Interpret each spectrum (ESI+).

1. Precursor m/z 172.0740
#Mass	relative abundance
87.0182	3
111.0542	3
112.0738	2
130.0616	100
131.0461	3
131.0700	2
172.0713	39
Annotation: Best ion formula, uncertain: C9H11NNaO+. A better scan would help confirm this. Eluted at 9.4 min.
Peak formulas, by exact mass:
m/z 130.0616 C7H9NNa+ (C2H2O lost)
m/z 172.0713 precursor

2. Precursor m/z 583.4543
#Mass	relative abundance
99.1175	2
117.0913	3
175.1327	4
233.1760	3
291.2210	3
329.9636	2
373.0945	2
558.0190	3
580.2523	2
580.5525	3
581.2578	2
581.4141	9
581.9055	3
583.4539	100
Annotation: By mass alone: 117.0913 C6H13O2+, 99.1175 C7H15+. No formula scored well. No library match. Eluted at 9.2 min.

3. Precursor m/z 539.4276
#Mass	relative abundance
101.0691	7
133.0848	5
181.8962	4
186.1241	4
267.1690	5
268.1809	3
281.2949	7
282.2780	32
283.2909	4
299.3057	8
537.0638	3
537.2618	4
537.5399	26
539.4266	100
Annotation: Best ion formula, uncertain: C30H60NaO6+. This ion alone may not settle the call. Eluted at 9.2 min.

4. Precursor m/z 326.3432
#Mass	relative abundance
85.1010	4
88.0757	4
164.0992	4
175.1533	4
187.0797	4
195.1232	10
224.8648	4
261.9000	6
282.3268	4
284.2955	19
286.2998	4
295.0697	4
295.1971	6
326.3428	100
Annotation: Best ion formula, uncertain: C21H44NO+. A better scan would help confirm this. Eluted at 8.5 min.

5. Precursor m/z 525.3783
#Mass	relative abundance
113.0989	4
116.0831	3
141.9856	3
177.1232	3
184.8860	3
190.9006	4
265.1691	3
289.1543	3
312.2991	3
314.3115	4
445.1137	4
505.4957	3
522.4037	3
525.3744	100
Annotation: Best ion formula, uncertain: C28H54NaO7+. This ion alone may not settle the call. Eluted at 8.7 min.

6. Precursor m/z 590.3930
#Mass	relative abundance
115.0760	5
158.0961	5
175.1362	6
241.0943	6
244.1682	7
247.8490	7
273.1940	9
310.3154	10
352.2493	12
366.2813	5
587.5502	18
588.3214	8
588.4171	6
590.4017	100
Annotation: By mass alone: 158.0961 C11H12N+, 115.0760 C6H11O2+. No formula scored well. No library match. Eluted at 9.0 min.

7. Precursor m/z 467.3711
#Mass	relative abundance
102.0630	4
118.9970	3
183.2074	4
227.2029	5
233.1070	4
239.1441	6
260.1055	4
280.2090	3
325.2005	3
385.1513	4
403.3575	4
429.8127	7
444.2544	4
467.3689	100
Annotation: Best ion formula, uncertain: C26H52NaO5+. This ion alone may not settle the call. Eluted at 8.7 min.

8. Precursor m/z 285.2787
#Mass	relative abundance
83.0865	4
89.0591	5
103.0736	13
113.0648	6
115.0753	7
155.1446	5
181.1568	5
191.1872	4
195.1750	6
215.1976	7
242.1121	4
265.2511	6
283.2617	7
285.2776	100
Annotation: C18H37O2+; most likely C18H36O2 as [M+H]+. No structure assigned. Eluted at 8.2 min.

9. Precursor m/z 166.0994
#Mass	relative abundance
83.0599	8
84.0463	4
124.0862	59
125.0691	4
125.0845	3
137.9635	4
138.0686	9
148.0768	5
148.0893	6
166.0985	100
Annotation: Losses from the precursor: C2H4 to 138.0686. No formula scored well. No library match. Eluted at 7.8 min.

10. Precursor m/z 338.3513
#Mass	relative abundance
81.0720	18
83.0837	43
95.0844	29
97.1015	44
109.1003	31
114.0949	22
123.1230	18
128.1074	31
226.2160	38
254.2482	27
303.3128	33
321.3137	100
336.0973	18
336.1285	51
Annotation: Losses from the precursor: H2O + NH3 to 303.3128. By mass alone: 128.1074 C7H14NO+, 109.1003 C8H13+, 97.1015 C7H13+. No formula scored well. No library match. Eluted at 8.4 min.

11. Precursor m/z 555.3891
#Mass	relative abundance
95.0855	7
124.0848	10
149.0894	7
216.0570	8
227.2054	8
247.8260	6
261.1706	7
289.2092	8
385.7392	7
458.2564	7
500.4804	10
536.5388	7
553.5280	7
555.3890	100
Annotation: Best ion formula, uncertain: C29H56NaO8+. This ion alone may not settle the call. Eluted at 8.5 min.

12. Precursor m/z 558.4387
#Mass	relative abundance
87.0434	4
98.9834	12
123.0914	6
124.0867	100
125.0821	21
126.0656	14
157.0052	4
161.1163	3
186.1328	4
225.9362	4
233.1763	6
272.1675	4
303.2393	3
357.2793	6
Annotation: By mass alone: 126.0656 C5H8N3O+, 123.0914 C7H11N2+. No formula scored well. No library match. Eluted at 8.9 min.

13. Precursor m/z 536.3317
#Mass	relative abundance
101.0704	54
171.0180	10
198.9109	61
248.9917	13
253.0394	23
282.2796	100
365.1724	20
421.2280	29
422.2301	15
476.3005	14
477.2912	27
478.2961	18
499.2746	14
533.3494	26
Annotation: By mass alone: 101.0704 C4H9N2O+. No formula scored well. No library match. Eluted at 8.9 min.

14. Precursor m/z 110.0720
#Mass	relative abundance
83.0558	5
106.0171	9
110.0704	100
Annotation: Best ion formula, uncertain: C5H8N3+. A better scan would help confirm this. Eluted at 9.0 min.

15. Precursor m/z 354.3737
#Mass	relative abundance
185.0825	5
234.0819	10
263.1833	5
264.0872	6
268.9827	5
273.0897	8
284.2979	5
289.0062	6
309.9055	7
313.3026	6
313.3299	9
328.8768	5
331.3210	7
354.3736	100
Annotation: Best ion formula, uncertain: C23H48NO+. A better scan would help confirm this. Eluted at 8.7 min.

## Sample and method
Organism: Homo sapiens
Mass spectrometer: maXis
Preparation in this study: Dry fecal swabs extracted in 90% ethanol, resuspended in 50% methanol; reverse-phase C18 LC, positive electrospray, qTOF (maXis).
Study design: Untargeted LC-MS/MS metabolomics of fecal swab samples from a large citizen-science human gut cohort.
Sample: extract: 90% ethanol, resuspended in 50% methanol; material: feces; clinical group: healthy
Data set: AmericanGut3K dataset
